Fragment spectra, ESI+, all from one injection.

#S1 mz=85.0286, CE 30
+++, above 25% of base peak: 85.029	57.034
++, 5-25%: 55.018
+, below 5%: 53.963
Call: Ion C4H5O2+, likely [M+H]+ of C4H4O2; structure open. Elutes at 7.6 min.
Structure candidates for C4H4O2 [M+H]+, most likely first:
2(5H)-Furanone, O=C1C=CCO1 (34%)
2-oxabicyclo[1.1.1]pentan-4-one, O=C1C2CC1O2 (17%)
something else (49%)
Peak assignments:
55.018 = C3H3O+ (CH2O lost)
57.034 = C3H5O+ (CO lost)
85.029 = C4H5O2+ precursor

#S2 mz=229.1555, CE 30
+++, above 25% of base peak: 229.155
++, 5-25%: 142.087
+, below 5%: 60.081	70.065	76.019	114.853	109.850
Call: Tentatively Tmap, CC(C(=O)N1CCCC1C(=O)[O-])[N+](C)(C)C (C11H21N2O3, [M]+). Elutes at 7.6 min.
Structure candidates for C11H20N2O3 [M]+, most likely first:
Tmap, CC(C(=O)N1CCCC1C(=O)[O-])[N+](C)(C)C (67%)
something else (33%)
Peak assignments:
60.081 = C3H10N+
70.065 = C4H8N+
142.087 = C7H12NO2+ (C4H9NO lost)
229.155 = C11H21N2O3+ precursor

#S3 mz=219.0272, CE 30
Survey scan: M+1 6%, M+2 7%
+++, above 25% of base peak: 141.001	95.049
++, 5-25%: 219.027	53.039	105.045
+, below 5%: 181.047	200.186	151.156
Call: By mass alone: 95.049 C6H7O+, 53.039 C4H5+. No confident formula. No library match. Elutes at 7.7 min.

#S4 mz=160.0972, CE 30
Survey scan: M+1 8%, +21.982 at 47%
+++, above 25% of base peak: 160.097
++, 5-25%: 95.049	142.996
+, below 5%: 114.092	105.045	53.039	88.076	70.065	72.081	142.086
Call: Ion C7H14NO3+, likely [M+H]+ of C7H13NO3; structure open. Elutes at 7.8 min.
Peak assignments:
53.039 = C4H5+
70.065 = C4H8N+ (C3H6O3 lost)
72.081 = C4H10N+ (C3H4O3 lost)
88.076 = C4H10NO+ (C3H4O2 lost)
95.049 = C6H7O+ (CH7NO2 lost)
114.092 = C6H12NO+ (CH2O2 lost)
142.086 = C7H12NO2+ (H2O lost)
160.097 = C7H14NO3+ precursor

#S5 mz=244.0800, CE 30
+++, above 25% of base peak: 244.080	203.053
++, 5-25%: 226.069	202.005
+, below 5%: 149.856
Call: Tentatively N-Acetyl-D-Mannosamine, CC(=O)NC(C=O)C(O)C(O)C(O)CO (C8H15NO6, [M+Na]+). Class: Organooxygen compounds. This scan alone may not settle the call. Elutes at 7.7 min.
Structure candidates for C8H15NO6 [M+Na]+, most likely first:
N-Acetyl-D-Mannosamine, CC(=O)NC(C=O)C(O)C(O)C(O)CO (64%)
N-acetylglucosamine, CC(=O)NC1C(O)OC(CO)C(O)C1O (7%)
something else (29%)
Peak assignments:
203.053 = C6H12NaO6+ (C2H3N lost)
226.069 = C8H13NNaO5+ (H2O lost)
244.080 = C8H15NNaO6+ precursor

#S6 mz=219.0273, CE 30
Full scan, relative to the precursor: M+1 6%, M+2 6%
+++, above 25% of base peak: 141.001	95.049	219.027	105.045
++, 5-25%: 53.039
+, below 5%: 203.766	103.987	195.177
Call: By mass alone: 95.049 C6H7O+, 53.039 C4H5+. No confident formula. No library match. Elutes at 7.6 min.

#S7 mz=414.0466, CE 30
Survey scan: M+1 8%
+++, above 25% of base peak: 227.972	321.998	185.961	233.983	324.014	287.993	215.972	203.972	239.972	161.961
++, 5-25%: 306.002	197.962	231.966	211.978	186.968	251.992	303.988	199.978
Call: Reads as inorganic or metal-containing ion. Elutes at 7.8 min.

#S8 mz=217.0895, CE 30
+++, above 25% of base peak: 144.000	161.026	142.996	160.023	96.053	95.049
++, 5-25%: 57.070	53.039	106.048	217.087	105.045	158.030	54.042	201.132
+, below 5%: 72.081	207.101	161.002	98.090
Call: Likely magnesium adduct ion: MgC4H16N3O4Na+. Elutes at 7.7 min.

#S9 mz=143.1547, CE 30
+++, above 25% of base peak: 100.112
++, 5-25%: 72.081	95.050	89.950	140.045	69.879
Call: Ion C8H19N2+, likely [M+H]+ of C8H18N2; structure open. This scan alone may not settle the call. Elutes at 7.7 min.
Peak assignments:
72.081 = C4H10N+ (C4H9N lost)
100.112 = C6H14N+ (C2H5N lost)

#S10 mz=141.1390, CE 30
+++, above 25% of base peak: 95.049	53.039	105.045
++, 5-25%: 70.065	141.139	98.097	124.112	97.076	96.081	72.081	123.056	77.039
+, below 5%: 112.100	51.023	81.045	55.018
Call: Ion C8H17N2+, likely [M+H]+ of C8H16N2; structure open. Much of the strong signal is not assigned to this ion. The spectrum may be mixed. Elutes at 7.7 min.

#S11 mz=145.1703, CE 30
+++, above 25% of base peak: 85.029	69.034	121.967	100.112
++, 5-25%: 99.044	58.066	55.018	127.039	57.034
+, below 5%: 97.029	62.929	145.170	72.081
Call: Ion C8H21N2+, likely [M+H]+ of C8H20N2; structure open. Much of the strong signal is not assigned to this ion. The spectrum may be mixed. Elutes at 7.7 min.

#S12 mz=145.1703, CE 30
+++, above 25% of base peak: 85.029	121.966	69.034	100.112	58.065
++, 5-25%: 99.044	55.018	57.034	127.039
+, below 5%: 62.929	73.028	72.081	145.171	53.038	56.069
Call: Ion C8H21N2+, likely [M+H]+ of C8H20N2; structure open. Much of the strong signal is not assigned to this ion. The spectrum may be mixed. Elutes at 7.6 min.

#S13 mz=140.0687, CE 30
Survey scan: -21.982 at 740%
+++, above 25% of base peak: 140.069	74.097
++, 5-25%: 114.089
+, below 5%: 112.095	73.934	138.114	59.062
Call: Best ion formula, uncertain: C5H11NNaO2+. Another ion of the same compound would help confirm this. Elutes at 7.6 min.

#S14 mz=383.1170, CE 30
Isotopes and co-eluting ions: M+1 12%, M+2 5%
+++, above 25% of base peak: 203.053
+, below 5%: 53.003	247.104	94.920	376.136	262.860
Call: Best ion formula, uncertain: C12H24NaO12+. This scan alone may not settle the call. Elutes at 7.8 min.
Peak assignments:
203.053 = C6H12NaO6+

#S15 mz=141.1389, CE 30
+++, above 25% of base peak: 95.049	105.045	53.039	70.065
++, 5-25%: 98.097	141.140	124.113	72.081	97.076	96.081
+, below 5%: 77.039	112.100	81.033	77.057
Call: Ion C8H17N2+, likely [M+H]+ of C8H16N2; structure open. The spectrum may be mixed. Elutes at 7.8 min.

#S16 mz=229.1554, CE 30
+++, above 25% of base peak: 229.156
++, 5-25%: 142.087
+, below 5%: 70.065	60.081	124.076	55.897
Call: Ion C11H21N2O3+, likely [M+H]+ of C11H20N2O3; structure open. Elutes at 7.7 min.
Peak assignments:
60.081 = C3H10N+
70.065 = C4H8N+
124.076 = C7H10NO+
142.087 = C7H12NO2+ (C4H9NO lost)
229.156 = C11H21N2O3+ precursor

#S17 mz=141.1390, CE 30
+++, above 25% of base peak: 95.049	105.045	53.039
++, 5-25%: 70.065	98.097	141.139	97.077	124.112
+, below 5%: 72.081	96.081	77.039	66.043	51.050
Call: Ion C8H17N2+, likely [M+H]+ of C8H16N2; structure open. Much of the strong signal is not assigned to this ion. The spectrum may be mixed. Elutes at 7.6 min.

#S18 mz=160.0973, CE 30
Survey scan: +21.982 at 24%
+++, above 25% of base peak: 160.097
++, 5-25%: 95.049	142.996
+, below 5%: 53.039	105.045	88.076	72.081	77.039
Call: Best ion formula, uncertain: C7H14NO3+. Elutes at 7.7 min.
Peak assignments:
53.039 = C4H5+
72.081 = C4H10N+ (C3H4O3 lost)
77.039 = C6H5+ (CH9NO3 lost)
88.076 = C4H10NO+ (C3H4O2 lost)
95.049 = C6H7O+ (CH7NO2 lost)
160.097 = C7H14NO3+ precursor

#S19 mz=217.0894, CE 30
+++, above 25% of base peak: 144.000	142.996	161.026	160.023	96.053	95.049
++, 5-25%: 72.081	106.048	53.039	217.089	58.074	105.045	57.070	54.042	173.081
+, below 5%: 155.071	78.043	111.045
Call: Likely magnesium adduct ion: MgC4H16N3O4Na+. Elutes at 7.6 min.

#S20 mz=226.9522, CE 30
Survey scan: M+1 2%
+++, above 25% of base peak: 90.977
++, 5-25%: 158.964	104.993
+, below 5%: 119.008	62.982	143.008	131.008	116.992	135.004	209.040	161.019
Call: Likely salt cluster ion: C3HO4F3Na3+. Elutes at 7.8 min.

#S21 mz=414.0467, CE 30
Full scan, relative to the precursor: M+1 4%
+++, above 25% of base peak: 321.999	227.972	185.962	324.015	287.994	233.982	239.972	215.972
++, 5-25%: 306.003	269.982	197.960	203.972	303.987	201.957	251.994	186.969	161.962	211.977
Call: Reads as inorganic or metal-containing ion. Elutes at 7.6 min.

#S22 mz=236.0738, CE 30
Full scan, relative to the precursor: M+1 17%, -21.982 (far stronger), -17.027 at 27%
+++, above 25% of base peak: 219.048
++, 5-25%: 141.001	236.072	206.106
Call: Composition C12H14NO2S+; not identified further. This scan alone may not settle the call. Elutes at 7.7 min.
Peak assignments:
141.001 = C6H5O2S+ (C6H9N lost)
219.048 = C12H11O2S+ (NH3 lost)
236.072 = C12H14NO2S+ precursor

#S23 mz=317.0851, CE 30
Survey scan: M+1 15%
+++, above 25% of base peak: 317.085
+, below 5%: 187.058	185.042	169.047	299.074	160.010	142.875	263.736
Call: Best ion formula, uncertain: C11H18NaO9+. Elutes at 7.7 min.
Structure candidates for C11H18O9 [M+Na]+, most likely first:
Tuliposide B, C=C(C(=O)OC1OC(CO)C(O)C(O)C1O)C(O)CO (11%)
something else (89%)
Peak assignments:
169.047 = C6H10NaO4+
185.042 = C6H10NaO5+
187.058 = C6H12NaO5+
299.074 = C11H16NaO8+ (H2O lost)
317.085 = C11H18NaO9+ precursor

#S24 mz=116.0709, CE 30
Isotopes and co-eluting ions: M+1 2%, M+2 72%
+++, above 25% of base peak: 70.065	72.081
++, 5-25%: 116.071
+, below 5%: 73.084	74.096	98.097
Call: Likely Proline, O=C(O)C1CCCN1 (C5H9NO2, [M+H]+). Elutes at 7.8 min.
Structure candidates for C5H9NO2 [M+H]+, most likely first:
Proline, O=C(O)C1CCCN1 (86%)
something else (14%)
Peak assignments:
70.065 = C4H8N+ pyrrolinium (proline/pyrrolidine immonium)
72.081 = C4H10N+ (CO2 lost)
116.071 = C5H10NO2+ precursor

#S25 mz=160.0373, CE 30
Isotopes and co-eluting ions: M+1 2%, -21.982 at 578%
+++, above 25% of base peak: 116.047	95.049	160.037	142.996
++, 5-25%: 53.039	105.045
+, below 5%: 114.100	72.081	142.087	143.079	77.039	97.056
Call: Likely phenylcarbamic acid, O=C(O)Nc1ccccc1 (C7H7NO2, [M+Na]+). Elutes at 7.6 min.
Structure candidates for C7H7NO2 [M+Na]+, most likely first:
phenylcarbamic acid, O=C(O)Nc1ccccc1 (72%)
something else (28%)
Peak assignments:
53.039 = C4H5+
95.049 = C6H7O+ (CNNaO lost)
116.047 = C6H7NNa+ (CO2 lost)
160.037 = C7H7NNaO2+ precursor

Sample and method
Organism or sample type: Homo sapiens
MS platform: Thermo Q Exactive Plus Orbitrap
Run details: time: time point 5; material: jejunum lumen supernatant; method: HILIC, positive mode; factor: Time point 5
Dataset: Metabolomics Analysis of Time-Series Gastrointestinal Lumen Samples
